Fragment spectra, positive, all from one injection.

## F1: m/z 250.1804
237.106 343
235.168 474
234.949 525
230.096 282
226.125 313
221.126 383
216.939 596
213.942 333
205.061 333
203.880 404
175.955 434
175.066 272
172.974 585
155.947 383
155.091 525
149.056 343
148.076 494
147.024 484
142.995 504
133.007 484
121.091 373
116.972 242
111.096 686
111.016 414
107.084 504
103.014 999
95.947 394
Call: Ion formula probably C15H24NO2+. Much of the strong signal is not assigned to this ion. Observed at 319 s.

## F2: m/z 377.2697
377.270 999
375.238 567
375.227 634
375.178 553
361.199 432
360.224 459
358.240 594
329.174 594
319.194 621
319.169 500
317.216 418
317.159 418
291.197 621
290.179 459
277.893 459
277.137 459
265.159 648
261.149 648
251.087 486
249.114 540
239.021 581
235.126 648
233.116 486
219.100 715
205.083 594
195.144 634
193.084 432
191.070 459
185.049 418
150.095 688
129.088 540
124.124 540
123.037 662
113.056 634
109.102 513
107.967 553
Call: Ion formula probably C23H37O4+. Much of the strong signal is not assigned to this ion. Observed at 592 s.

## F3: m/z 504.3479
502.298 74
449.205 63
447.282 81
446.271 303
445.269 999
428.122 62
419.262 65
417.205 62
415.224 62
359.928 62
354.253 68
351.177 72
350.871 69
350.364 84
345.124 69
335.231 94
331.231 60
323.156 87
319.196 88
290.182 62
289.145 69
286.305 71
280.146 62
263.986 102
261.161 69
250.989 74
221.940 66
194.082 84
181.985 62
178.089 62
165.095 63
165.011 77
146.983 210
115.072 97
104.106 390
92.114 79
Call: Ion formula probably C26H51NO6P+. Another ion of the same compound would help confirm this. Observed at 402 s.
Peaks: m/z 447.282 C23H44O6P+ (loss of C3H7N) | m/z 445.269 C23H42O6P+ (loss of C3H9N) | m/z 194.082 C10H12NO3+ | m/z 181.985 C3H5NO6P+ | m/z 146.983 C4H4O4P+ | m/z 104.106 C5H14NO+

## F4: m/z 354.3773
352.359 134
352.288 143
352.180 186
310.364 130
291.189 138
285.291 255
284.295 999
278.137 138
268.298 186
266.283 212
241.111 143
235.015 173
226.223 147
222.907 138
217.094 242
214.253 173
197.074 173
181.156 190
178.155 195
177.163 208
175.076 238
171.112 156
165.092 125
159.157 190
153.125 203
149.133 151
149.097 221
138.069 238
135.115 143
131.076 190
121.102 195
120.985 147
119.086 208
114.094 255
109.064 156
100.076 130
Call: Ion formula probably C23H48NO+. The call may need more than this one scan. Much of the strong signal is not assigned to this ion. Observed at 580 s.

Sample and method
Listed for the study as a whole: Acropora, Porites
MS platform: maXis
Method: maXis qTOF positive mode
Extract: 70% methanol
Setting: Malden island
Transect sample: C
Material: coral or algae tissue disc
Title: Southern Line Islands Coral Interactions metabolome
